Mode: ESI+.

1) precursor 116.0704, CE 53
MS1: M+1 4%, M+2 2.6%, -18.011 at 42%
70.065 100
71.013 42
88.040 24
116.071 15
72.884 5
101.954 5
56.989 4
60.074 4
Tentatively Proline, O=C(O)C1CCCN1 (C5H9NO2, [M+H]+). Likely class: Carboxylic acids and derivatives. (p = 0.59). It comes off at 1883 s.
Peak formulas, by exact mass: m/z 70.065 C4H8N+; m/z 71.013 C3H3O2+; m/z 88.040 C3H6NO2+; m/z 116.071 precursor
Candidates for C5H9NO2 [M+H]+, with the chance of each: Proline, O=C(O)C1CCCN1: 0.59; something else: 0.41

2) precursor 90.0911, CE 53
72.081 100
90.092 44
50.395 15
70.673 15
Ion C4H12NO+, likely [M+H]+ of C4H11NO; structure open. A better scan would help confirm this. (p = 0.77) The spectrum may be mixed. It comes off at 1879 s.
Peak formulas, by exact mass: m/z 72.081 C4H10N+; m/z 90.092 precursor
Candidates for C4H11NO [M+H]+, with the chance of each: Dimethylethanolamine, CN(C)CCO: 0.19; 2-(ethylamino)ethanol, CCNCCO: 0.03; something else: 0.78

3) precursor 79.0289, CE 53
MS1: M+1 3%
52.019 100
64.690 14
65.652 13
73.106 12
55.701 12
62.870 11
Ion C4H3N2+, likely [M+H]+ of C4H2N2; structure open. (p = 0.94). It comes off at 1886 s.
Peak formulas, by exact mass: m/z 52.019 C3H2N+
Candidates for C4H2N2 [M+H]+, with the chance of each: fumaronitrile, N#CC=CC#N: 0.25; 2-methylidenepropanedinitrile, C=C(C#N)C#N: 0.05; something else: 0.70

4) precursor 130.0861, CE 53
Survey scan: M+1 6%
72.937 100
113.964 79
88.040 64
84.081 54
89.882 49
Ion C6H12NO2+, likely [M+H]+ of C6H11NO2; structure open. It comes off at 1883 s.

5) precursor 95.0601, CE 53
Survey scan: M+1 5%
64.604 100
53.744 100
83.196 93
Ion formula C5H7N2+; adduct and structure open. A better scan would help confirm this. Some main peaks are unassigned, so the spectrum may be mixed. It comes off at 1879 s.

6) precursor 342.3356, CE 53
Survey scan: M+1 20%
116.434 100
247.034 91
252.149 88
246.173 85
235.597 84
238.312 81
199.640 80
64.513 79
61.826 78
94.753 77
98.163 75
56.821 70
Ion formula C21H44NO2+; adduct and structure open. A better scan would help confirm this. Some main peaks are unassigned, so the spectrum may be mixed. It comes off at 1886 s.

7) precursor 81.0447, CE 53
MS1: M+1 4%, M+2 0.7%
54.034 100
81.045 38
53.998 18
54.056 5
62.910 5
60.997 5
Ion C4H5N2+, likely [M+H]+ of C4H4N2; structure open. (p = 0.77). It comes off at 1886 s.
Peak formulas, by exact mass: m/z 54.034 C3H4N+; m/z 81.045 precursor
Candidates for C4H4N2 [M+H]+, with the chance of each: Pyrimidine, c1cncnc1: 0.37; Pyrazine, c1cnccn1: 0.18; Pyridazine, c1ccnnc1: 0.06; something else: 0.39

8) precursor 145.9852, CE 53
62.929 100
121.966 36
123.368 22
Reads as inorganic or metal-containing ion. A better scan would help confirm this. (p = 0.78). It comes off at 1887 s.

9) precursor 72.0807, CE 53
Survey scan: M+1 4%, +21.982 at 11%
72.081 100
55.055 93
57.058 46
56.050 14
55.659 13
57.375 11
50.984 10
Ion C4H10N+, likely [M+H]+ of C4H9N; structure open. (p = 0.85). It comes off at 1876 s.
Peak formulas, by exact mass: m/z 55.055 C4H7+; m/z 56.050 C3H6N+; m/z 72.081 precursor

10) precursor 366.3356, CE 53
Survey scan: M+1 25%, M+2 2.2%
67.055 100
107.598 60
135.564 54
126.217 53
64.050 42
Tentative composition C23H44NO2+. A better scan would help confirm this. Some main peaks are unassigned, so the spectrum may be mixed. It comes off at 1886 s.

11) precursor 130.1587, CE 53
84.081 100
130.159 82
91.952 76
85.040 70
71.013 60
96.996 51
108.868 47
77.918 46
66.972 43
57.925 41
Tentative composition C8H20N+. Some main peaks are unassigned, so the spectrum may be mixed. The spectrum may be mixed. It comes off at 1879 s.

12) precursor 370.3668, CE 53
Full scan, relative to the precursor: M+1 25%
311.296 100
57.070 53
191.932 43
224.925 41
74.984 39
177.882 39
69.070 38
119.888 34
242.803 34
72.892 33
Tentative composition C23H48NO2+. Some main peaks are unassigned, so the spectrum may be mixed. It comes off at 1879 s.

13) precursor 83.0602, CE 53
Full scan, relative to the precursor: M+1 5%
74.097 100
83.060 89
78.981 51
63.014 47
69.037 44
Tentative composition C4H7N2+. Some main peaks are unassigned, so the spectrum may be mixed. It comes off at 1879 s.

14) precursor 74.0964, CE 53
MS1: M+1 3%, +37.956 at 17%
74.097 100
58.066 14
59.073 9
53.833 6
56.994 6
Ion formula C4H12N+; adduct and structure open. (p = 0.99). It comes off at 1883 s.
Peak formulas, by exact mass: m/z 58.066 C3H8N+; m/z 74.097 precursor
Candidates, with the chance of each: Tetramethylammonium, C[N+](C)(C)C as [M]+: 0.30; N,N-Dimethylethylamine, CCN(C)C as [M+H]+: 0.28; something else: 0.42

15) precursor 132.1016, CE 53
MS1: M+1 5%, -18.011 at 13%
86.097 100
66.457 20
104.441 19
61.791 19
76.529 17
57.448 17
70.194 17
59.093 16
Ion formula C6H14NO2+; adduct and structure open. A better scan would help confirm this. Some main peaks are unassigned, so the spectrum may be mixed. It comes off at 1879 s.

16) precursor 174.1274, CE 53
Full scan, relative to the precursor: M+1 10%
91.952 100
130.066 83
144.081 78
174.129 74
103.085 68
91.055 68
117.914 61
Ion formula C12H16N+; adduct and structure open. It comes off at 1876 s.

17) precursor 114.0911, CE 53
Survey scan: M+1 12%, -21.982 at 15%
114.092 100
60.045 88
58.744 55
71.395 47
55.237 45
Tentative composition C6H12NO+. A better scan would help confirm this. It comes off at 1876 s.

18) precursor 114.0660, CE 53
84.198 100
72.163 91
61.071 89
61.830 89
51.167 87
Ion formula C4H8N3O+; adduct and structure open. A better scan would help confirm this. Some main peaks are unassigned, so the spectrum may be mixed. The spectrum may be mixed. It comes off at 1876 s.

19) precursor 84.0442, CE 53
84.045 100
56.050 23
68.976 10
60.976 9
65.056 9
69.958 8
Ion C4H6NO+, likely [M+H]+ of C4H5NO; structure open. The spectrum may be mixed. It comes off at 1883 s.

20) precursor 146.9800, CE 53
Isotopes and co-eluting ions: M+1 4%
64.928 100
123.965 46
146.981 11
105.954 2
Reads as inorganic or metal-containing ion. (p = 0.80). It comes off at 1889 s.

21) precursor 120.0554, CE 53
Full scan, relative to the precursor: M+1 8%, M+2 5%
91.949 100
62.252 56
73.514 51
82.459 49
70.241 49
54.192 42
Ion formula C6H6N3+; adduct and structure open. This ion alone may not settle the call. Some main peaks are unassigned, so the spectrum may be mixed. It comes off at 1886 s.

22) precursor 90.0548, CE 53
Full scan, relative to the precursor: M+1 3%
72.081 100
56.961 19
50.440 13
Ion formula C3H8NO2+; adduct and structure open. Some main peaks are unassigned, so the spectrum may be mixed. It comes off at 1883 s.

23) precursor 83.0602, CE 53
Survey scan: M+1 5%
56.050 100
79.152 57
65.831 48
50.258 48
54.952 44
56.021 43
Ion C4H7N2+, likely [M+H]+ of C4H6N2; structure open. Some main peaks are unassigned, so the spectrum may be mixed. It comes off at 1882 s.

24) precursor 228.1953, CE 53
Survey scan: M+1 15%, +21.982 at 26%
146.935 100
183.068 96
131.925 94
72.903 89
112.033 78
Tentative composition C13H26NO2+. Some main peaks are unassigned, so the spectrum may be mixed. It comes off at 1876 s.

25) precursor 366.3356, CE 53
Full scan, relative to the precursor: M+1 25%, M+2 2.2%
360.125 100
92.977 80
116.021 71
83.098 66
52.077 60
Tentative composition C23H44NO2+. A better scan would help confirm this. Some main peaks are unassigned, so the spectrum may be mixed. It comes off at 1887 s.

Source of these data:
Organism or sample type: Rattus norvegicus
Mass spectrometer: Thermo Q Exactive Orbitrap
Preparation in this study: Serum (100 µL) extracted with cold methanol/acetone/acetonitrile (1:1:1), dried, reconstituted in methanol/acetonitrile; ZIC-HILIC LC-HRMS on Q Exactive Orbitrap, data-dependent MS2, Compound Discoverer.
This injection: health: chronic social isolation (depression model); treatment: fluoxetine; material: serum; dose: 15 mg/kg/day; time: 3 weeks treatment
Title: Potential serum metabolite markers and predictive features of depressive-like behavior and effective fluoxetine treatment in chronically socially isolated rats
